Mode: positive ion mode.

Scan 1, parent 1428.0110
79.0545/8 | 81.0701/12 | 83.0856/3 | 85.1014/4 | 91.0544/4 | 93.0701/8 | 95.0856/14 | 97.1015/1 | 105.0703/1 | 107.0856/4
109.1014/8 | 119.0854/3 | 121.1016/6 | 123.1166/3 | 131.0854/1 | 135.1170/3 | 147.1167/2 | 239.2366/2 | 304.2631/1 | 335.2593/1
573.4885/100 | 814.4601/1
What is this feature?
Composition C78H145N2O16P2+; not identified further. Another ion of the same compound would help confirm this. Some main peaks are unassigned, so the spectrum may be mixed. RT = 338 s

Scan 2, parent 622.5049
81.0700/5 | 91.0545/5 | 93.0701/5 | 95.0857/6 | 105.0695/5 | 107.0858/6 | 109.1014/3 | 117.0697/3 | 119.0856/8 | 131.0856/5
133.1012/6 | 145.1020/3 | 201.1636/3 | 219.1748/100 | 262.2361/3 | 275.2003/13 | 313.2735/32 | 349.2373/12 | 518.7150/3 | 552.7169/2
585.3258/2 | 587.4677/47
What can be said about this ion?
Tentative composition C37H68NO6+. RT = 387 s.
Annotated peaks: 587.4677: C37H63O5+; 349.2373: C21H33O4+; 313.2735: C19H37O3+; 275.2003: C18H27O2+; 219.1748: C15H23O+; 133.1012: C10H13+; 131.0856: C10H11+; 119.0856: C9H11+; 107.0858: C8H11+; 105.0695: C8H9+; 95.0857: C7H11+; 93.0701: C7H9+; 91.0545: C7H7+; 81.0700: C6H9+

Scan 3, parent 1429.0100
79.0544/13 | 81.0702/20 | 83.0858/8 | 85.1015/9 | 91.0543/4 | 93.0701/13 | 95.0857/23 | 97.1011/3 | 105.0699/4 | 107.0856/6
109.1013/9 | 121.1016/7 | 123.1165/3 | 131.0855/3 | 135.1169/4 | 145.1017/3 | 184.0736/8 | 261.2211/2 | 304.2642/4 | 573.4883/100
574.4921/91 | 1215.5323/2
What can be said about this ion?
Fragments with one fitting formula: 121.1016 C9H13+, 109.1013 C8H13+, 107.0856 C8H11+, 95.0857 C7H11+, 93.0701 C7H9+, 85.1015 C6H13+, 83.0858 C6H11+, 81.0702 C6H9+, 79.0544 C6H7+. RT = 335 s

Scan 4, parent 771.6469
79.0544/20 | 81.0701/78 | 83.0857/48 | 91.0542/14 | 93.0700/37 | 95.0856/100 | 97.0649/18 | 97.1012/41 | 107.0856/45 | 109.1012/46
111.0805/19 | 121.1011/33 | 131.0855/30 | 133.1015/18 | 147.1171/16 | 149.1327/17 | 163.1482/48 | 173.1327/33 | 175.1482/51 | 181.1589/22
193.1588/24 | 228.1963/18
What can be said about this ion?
Fragments with one fitting formula: 173.1327 C13H17+, 163.1482 C12H19+, 149.1327 C11H17+, 147.1171 C11H15+, 133.1015 C10H13+, 131.0855 C10H11+, 121.1011 C9H13+, 111.0805 C7H11O+, 109.1012 C8H13+, 107.0856 C8H11+, 97.1012 C7H13+, 97.0649 C6H9O+, 95.0856 C7H11+, 93.0700 C7H9+, 91.0542 C7H7+, 83.0857 C6H11+, 81.0701 C6H9+, 79.0544 C6H7+. RT = 346 s

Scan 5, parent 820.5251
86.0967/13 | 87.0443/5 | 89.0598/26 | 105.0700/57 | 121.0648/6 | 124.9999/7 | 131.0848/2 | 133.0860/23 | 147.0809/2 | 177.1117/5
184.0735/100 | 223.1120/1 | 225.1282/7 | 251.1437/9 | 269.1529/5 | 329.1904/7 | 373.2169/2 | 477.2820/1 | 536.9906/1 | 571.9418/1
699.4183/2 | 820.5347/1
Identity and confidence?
Fragments with one fitting formula: 133.0860 C6H13O3+, 121.0648 C8H9O+, 105.0700 C8H9+, 89.0598 C4H9O2+, 86.0967 C5H12N+. RT = 328 s

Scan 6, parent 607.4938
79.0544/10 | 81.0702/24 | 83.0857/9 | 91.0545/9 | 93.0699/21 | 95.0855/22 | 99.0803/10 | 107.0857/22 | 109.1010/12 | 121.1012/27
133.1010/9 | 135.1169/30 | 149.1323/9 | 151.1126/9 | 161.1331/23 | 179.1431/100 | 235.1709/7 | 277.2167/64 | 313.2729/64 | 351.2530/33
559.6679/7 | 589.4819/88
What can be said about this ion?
Tentative composition C37H67O6+. RT = 399 s.
Annotated peaks: 589.4819: C37H65O5+; 351.2530: C21H35O4+; 313.2729: C19H37O3+; 277.2167: C18H29O2+; 179.1431: C12H19O+; 161.1331: C12H17+; 151.1126: C10H15O+; 149.1323: C11H17+; 135.1169: C10H15+; 133.1010: C10H13+; 121.1012: C9H13+; 109.1010: C8H13+; 107.0857: C8H11+; 99.0803: C6H11O+; 95.0855: C7H11+; 93.0699: C7H9+; 91.0545: C7H7+; 83.0857: C6H11+; 81.0702: C6H9+; 79.0544: C6H7+

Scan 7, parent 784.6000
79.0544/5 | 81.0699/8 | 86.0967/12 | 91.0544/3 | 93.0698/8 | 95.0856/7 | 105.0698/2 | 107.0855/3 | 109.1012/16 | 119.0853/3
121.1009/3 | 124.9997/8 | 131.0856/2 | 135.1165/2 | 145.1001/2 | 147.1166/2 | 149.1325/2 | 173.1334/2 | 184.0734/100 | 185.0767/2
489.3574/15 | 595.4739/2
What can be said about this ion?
Fragments with one fitting formula: 109.1012 C8H13+, 95.0856 C7H11+, 93.0698 C7H9+, 86.0967 C5H12N+, 81.0699 C6H9+. RT = 434 s

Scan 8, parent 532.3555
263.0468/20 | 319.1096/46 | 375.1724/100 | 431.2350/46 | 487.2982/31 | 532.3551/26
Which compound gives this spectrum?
Neutral losses: C2H7N to 487.2982. Ranked ion formulas (unconfirmed): C31H51NO4P+ (100% of fragment height). RT = 331 s

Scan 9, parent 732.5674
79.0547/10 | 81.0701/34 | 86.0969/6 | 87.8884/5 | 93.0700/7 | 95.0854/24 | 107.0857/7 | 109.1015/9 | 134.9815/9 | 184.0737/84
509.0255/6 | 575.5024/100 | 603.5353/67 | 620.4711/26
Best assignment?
Fragments with one fitting formula: 109.1015 C8H13+, 107.0857 C8H11+, 95.0854 C7H11+, 93.0700 C7H9+, 86.0969 C5H12N+, 81.0701 C6H9+, 79.0547 C6H7+. RT = 419 s

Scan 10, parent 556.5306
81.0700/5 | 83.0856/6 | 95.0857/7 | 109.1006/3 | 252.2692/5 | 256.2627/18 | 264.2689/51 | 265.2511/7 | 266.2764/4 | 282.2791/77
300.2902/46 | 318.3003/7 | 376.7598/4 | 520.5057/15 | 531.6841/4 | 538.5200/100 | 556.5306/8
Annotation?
Probably Cer 34:0;O3, C34H69NO4, as [M+H]+. Estimated probability 0.78. RT = 436 s.
Annotated peaks: 556.5306: precursor; 538.5200: C34H68NO3+; 318.3003: C18H40NO3+; 300.2902: C18H38NO2+; 282.2791: C18H36NO+; 264.2689: C18H34N+; 256.2627: C16H34NO+; 252.2692: C17H34N+; 95.0857: C7H11+; 83.0856: C6H11+; 81.0700: C6H9+

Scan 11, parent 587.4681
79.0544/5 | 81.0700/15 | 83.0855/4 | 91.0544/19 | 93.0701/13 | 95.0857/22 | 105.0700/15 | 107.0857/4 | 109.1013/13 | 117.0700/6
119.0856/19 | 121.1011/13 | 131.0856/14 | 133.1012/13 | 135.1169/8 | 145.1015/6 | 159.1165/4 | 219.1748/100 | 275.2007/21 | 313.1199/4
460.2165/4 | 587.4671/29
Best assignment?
Tentative composition C37H63O5+. Another ion of the same compound would help confirm this. Estimated probability 0.76. RT = 386 s.
Annotated peaks: 587.4671: precursor; 275.2007: C18H27O2+; 219.1748: C15H23O+; 159.1165: C12H15+; 145.1015: C11H13+; 135.1169: C10H15+; 133.1012: C10H13+; 131.0856: C10H11+; 121.1011: C9H13+; 119.0856: C9H11+; 117.0700: C9H9+; 109.1013: C8H13+; 105.0700: C8H9+; 95.0857: C7H11+; 93.0701: C7H9+; 91.0544: C7H7+; 83.0855: C6H11+; 81.0700: C6H9+; 79.0544: C6H7+

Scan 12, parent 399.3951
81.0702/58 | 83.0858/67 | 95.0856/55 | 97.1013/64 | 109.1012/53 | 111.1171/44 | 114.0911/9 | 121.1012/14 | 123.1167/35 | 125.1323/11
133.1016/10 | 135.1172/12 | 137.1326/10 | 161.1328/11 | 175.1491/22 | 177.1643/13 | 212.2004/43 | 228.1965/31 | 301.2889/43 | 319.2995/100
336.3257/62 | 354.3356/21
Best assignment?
Fragments with one fitting formula: 161.1328 C12H17+, 137.1326 C10H17+, 135.1172 C10H15+, 133.1016 C10H13+, 125.1323 C9H17+, 123.1167 C9H15+, 121.1012 C9H13+, 111.1171 C8H15+, 109.1012 C8H13+, 97.1013 C7H13+, 95.0856 C7H11+, 83.0858 C6H11+, 81.0702 C6H9+. Ranked ion formulas (unconfirmed): C24H51N2O2+ (82% of fragment height). RT = 343 s

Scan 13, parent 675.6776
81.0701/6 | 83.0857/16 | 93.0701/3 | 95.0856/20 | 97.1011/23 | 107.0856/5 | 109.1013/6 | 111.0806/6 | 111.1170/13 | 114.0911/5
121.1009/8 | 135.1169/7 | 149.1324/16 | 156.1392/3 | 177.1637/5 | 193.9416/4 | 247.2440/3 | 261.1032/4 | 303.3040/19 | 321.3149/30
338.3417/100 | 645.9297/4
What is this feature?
Tentatively the lipid FA 22:1 amide (C22H43NO, [2M+H]+). Another ion of the same compound would help confirm this. Estimated probability 0.87. RT = 372 s.
Annotated peaks: 338.3417: C22H44NO+; 321.3149: C22H41O+; 303.3040: C22H39+; 177.1637: C13H21+; 149.1324: C11H17+; 135.1169: C10H15+; 121.1009: C9H13+; 114.0911: C6H12NO+; 111.1170: C8H15+; 111.0806: C7H11O+; 109.1013: C8H13+; 107.0856: C8H11+; 97.1011: C7H13+; 95.0856: C7H11+; 83.0857: C6H11+; 81.0701: C6H9+

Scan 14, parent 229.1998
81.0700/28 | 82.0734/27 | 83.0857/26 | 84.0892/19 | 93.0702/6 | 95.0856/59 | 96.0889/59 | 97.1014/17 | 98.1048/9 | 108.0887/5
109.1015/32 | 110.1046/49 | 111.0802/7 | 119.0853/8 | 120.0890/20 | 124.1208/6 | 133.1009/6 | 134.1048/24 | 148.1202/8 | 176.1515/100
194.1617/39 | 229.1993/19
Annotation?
Neutral losses: H2O + NH3 to 194.1617. Fragments with one fitting formula: 97.1014 C7H13+, 83.0857 C6H11+. RT = 344 s

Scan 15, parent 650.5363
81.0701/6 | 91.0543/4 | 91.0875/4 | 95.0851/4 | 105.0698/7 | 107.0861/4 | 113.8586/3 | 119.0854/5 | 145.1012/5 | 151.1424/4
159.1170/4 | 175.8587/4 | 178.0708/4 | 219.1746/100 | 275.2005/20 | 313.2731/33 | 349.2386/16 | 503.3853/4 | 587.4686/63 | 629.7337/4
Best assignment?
Tentative composition C39H72NO6+. RT = 387 s.
Annotated peaks: 587.4686: C37H63O5+; 349.2386: C21H33O4+; 313.2731: C19H37O3+; 275.2005: C18H27O2+; 219.1746: C15H23O+; 159.1170: C12H15+; 145.1012: C11H13+; 119.0854: C9H11+; 107.0861: C8H11+; 105.0698: C8H9+; 95.0851: C7H11+; 91.0543: C7H7+; 81.0701: C6H9+

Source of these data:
Source: Cucumis melo
Acquired on: Q Exactive
Material: radicle section (root)
Root section: mitad
Time: 5 days after seed treatment
Extract: methanol
Treatment: Bacillus subtilis NCIB 3610 wild type
Dataset: Roots metabolome analysis bacteria
Tags: roots, muskmelon, bacillus subtilis, pgp
Accession: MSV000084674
